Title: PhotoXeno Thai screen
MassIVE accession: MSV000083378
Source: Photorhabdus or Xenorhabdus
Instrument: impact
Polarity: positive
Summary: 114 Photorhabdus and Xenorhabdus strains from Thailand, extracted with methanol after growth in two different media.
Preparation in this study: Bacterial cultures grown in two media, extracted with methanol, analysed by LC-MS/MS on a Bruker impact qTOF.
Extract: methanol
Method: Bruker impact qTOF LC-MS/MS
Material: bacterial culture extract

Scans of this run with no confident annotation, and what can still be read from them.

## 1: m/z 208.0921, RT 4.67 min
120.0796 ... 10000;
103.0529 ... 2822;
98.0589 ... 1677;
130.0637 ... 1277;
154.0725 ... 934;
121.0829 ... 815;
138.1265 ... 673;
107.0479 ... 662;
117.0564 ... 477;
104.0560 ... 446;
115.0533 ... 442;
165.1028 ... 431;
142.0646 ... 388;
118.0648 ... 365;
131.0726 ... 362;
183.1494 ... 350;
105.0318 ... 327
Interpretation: Formula candidates: C9H13F3NO+, score 0.10.

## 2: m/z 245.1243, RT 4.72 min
154.0730 ... 10000;
120.0801 ... 9331;
199.1236 ... 5537 C13H15N2+;
160.1125 ... 3879 C11H14N+;
103.0529 ... 2859 C8H7+;
172.1123 ... 2620 C12H14N+;
130.0647 ... 2544 C9H8N+;
98.0588 ... 2491 C5H8NO+;
187.1231 ... 2333 C12H15N2+;
153.0651 ... 1910 C7H9N2O2+;
118.0637 ... 1689 C8H8N+;
170.0957 ... 1267 C12H12N+;
217.1347 ... 1265 C13H17N2O+;
215.1174 ... 938 C13H15N2O+;
121.0834 ... 895;
117.0560 ... 870;
200.1271 ... 820;
132.0790 ... 764 C9H10N+
Interpretation: C14H17N2O2+; most likely C14H16N2O2 as [M+H]+. No structure assigned. This scan alone may not settle the call. Confidence 0.72.
Structure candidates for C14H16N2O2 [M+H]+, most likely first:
cyclo(L-Phe-D-Pro), O=C1NC(Cc2ccccc2)C(=O)N2CCCC12, p=0.18
something else, p=0.82

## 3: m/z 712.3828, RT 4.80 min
427.2548 ... 10000;
312.1918 ... 8159;
217.1183 ... 4951;
496.3123 ... 4409;
213.1233 ... 4358 C10H17N2O3+;
597.3233 ... 4126;
211.1441 ... 4109 C11H19N2O2+;
183.1490 ... 4043 C10H19N2O+;
397.2441 ... 3428;
298.1763 ... 2502;
712.3854 ... 2285 precursor;
428.2577 ... 2141;
497.3155 ... 1598;
313.1951 ... 1427;
116.0697 ... 1410 C5H10NO2+;
708.4266 ... 1345;
496.2780 ... 1278;
294.1813 ... 1263
Interpretation: C32H54N7O11+; most likely C32H53N7O11 as [M+H]+. No structure assigned. Confidence 0.80.

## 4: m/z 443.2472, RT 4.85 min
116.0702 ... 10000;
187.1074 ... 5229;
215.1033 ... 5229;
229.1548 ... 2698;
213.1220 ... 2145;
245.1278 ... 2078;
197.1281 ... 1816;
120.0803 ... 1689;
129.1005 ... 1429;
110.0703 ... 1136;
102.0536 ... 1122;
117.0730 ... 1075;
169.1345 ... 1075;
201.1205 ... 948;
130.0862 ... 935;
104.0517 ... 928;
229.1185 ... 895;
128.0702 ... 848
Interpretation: By mass alone: 169.1345 C9H17N2O+, 116.0702 C5H10NO2+, 102.0536 C4H8NO2+.

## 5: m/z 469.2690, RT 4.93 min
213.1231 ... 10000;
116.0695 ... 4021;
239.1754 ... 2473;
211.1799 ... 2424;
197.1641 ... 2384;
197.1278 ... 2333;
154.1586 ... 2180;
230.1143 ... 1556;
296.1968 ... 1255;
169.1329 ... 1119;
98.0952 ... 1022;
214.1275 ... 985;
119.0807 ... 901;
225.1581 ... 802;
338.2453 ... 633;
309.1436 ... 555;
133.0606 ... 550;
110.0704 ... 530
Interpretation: By mass alone: 154.1586 C10H20N+, 116.0695 C5H10NO2+, 98.0952 C6H12N+.

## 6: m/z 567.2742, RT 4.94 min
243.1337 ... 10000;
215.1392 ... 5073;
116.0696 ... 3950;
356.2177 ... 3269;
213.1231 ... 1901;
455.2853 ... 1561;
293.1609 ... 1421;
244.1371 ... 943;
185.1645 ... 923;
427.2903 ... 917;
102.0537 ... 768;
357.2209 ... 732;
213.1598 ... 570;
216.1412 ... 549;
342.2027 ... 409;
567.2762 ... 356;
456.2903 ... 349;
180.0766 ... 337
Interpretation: By mass alone: 116.0696 C5H10NO2+, 102.0537 C4H8NO2+.

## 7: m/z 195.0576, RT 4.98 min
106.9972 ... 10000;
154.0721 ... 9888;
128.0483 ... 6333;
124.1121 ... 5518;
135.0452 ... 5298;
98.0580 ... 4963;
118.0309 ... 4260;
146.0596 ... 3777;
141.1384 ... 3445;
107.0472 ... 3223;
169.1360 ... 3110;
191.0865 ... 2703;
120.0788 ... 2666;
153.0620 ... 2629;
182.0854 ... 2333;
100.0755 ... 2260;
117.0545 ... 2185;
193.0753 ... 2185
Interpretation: Not annotated.

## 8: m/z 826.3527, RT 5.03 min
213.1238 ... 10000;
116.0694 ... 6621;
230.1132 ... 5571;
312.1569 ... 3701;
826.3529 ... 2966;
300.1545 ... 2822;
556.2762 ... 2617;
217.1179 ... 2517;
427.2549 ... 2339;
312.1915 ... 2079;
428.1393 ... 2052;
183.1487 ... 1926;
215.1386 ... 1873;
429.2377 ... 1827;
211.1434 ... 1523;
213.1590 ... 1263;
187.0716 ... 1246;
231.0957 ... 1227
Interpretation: By mass alone: 116.0694 C5H10NO2+.
